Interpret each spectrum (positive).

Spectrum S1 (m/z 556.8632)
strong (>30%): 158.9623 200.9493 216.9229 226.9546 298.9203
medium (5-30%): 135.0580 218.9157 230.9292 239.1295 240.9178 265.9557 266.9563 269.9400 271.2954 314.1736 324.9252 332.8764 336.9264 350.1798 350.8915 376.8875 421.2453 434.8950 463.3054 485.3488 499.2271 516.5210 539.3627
Reads as inorganic or metal-containing ion. It comes off at 11.6 min.

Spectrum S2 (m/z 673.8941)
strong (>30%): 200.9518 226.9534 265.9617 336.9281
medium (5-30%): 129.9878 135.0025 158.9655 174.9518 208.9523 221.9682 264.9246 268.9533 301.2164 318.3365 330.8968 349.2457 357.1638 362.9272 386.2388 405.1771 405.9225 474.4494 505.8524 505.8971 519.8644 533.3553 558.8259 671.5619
Reads as inorganic or metal-containing ion. It comes off at 11.6 min.

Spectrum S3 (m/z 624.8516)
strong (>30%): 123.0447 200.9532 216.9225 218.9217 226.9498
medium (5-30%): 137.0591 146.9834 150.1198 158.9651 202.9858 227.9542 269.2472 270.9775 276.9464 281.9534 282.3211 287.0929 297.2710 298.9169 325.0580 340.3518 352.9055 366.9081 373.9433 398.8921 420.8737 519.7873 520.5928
Reads as inorganic or metal-containing ion. It comes off at 11.6 min.

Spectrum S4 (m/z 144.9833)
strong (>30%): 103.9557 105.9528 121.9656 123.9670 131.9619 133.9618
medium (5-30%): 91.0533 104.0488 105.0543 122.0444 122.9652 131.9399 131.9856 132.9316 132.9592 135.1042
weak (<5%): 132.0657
Reads as inorganic or metal-containing ion. It comes off at 11.6 min.

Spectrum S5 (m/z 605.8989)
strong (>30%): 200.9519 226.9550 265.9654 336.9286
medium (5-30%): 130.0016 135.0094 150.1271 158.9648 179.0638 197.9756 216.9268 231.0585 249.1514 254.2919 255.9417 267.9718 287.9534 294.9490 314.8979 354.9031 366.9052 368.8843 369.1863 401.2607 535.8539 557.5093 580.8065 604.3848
Reads as inorganic or metal-containing ion. It comes off at 11.6 min.

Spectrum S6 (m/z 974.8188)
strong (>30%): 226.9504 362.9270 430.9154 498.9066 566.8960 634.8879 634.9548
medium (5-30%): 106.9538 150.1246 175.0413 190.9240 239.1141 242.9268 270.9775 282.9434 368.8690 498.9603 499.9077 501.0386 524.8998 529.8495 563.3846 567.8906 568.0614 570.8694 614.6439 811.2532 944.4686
Tentative composition C63H108NO6+. This scan alone may not settle the call. Some main peaks are unassigned, so the spectrum may be mixed. It comes off at 11.6 min.

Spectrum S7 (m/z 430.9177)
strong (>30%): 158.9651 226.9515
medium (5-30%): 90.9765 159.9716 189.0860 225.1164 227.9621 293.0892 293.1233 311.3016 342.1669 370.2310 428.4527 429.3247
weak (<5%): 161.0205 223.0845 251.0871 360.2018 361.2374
Reads as inorganic or metal-containing ion. It comes off at 11.7 min.

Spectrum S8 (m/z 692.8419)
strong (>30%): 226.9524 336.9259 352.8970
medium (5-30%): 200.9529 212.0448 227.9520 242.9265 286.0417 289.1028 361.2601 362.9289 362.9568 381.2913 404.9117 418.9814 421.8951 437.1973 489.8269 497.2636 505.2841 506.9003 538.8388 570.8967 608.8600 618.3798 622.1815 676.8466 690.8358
Reads as inorganic or metal-containing ion. It comes off at 11.7 min.

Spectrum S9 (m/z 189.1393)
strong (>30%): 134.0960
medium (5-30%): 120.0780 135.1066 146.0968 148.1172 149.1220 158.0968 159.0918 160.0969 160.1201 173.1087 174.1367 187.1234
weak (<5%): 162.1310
The ion is C12H17N2+. This scan alone may not settle the call. It comes off at 11.7 min.

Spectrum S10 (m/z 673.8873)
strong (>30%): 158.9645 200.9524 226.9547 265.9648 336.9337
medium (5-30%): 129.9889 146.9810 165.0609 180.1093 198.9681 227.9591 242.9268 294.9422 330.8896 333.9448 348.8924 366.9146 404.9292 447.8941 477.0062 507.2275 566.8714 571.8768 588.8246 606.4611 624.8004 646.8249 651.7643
Reads as inorganic or metal-containing ion. It comes off at 11.7 min.

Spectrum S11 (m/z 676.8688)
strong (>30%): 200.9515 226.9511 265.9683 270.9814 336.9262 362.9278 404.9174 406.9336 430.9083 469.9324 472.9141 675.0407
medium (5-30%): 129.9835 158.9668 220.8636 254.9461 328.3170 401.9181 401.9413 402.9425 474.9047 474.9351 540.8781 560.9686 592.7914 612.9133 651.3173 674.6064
Reads as inorganic or metal-containing ion. It comes off at 11.7 min.

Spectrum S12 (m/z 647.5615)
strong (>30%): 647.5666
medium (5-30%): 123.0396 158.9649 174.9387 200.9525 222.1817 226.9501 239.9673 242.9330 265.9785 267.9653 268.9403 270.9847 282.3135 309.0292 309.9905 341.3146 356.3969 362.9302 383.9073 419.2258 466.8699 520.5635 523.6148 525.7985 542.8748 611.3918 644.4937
Reads as inorganic or metal-containing ion. It comes off at 11.8 min.

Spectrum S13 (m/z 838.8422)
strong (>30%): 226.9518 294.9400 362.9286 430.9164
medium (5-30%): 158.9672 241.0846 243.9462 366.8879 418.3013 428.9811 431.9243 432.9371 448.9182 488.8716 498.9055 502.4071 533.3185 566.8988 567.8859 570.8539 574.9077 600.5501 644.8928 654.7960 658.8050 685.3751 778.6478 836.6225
Probably not a sample metabolite as such: salt cluster ion, C12H12O24Na13+. This scan alone may not settle the call. It comes off at 11.9 min.

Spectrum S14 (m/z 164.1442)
strong (>30%): 134.0968 [C9H12N+ (loss of C2H6)] 135.1056 [C9H13N+•]
medium (5-30%): 94.0618 94.0740 103.0526 117.0615 119.0741 120.0806 [C8H10N+ (loss of C3H8)] 121.0889 [C8H11N+•] 122.0862 133.0785 136.1070 137.1094 146.1026 147.0896 148.1116 148.9759 149.1208 [C10H15N+•] 150.1278 [C10H16N+ (loss of CH2)] 162.1234 164.1420
weak (<5%): 135.8700 137.1686
C11H18N+; most likely C11H17N as [M+H]+. No structure assigned. This scan alone may not settle the call. It comes off at 11.9 min.

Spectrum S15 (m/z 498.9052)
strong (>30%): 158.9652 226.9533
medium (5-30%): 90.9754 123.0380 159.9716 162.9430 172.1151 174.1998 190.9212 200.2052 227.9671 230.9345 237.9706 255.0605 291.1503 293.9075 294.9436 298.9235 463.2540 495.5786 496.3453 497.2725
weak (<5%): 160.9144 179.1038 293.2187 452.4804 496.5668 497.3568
Reads as inorganic or metal-containing ion. It comes off at 11.9 min.

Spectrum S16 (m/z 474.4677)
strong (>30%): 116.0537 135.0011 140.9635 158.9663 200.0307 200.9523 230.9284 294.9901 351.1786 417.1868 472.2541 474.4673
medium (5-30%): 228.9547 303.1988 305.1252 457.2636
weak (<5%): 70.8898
Tentative composition C30H61NNaO+. This ion alone may not settle the call. Some main peaks are unassigned, so the spectrum may be mixed. It comes off at 12.0 min.

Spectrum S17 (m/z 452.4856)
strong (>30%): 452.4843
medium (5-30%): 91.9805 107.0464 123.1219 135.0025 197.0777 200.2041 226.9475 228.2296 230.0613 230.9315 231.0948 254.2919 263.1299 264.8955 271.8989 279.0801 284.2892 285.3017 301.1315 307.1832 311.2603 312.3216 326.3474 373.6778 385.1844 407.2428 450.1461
Tentative composition C30H62NO+. This scan alone may not settle the call. It comes off at 12.0 min.

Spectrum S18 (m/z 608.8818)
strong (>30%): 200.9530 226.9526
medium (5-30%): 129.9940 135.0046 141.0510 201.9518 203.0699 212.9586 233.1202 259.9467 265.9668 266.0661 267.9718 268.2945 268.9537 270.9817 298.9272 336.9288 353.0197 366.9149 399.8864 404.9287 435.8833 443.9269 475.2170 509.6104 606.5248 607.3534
Reads as inorganic or metal-containing ion. It comes off at 12.0 min.

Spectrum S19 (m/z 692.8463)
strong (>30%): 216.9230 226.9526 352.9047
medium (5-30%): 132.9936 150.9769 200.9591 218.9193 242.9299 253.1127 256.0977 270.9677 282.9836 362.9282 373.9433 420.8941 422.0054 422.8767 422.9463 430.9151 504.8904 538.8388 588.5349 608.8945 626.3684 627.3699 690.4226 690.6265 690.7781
Reads as inorganic or metal-containing ion. It comes off at 12.1 min.

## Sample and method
Organism: Homo sapiens
Mass spectrometer: maXis
Preparation in this study: Mucus samples analysed by UPLC-MS/MS on a maXis QTOF instrument.
Sample metadata: material: sinus mucus
Project: CF sinusitis samples
Tags: cystic fibrosis, sinusitis, sputum
Accession: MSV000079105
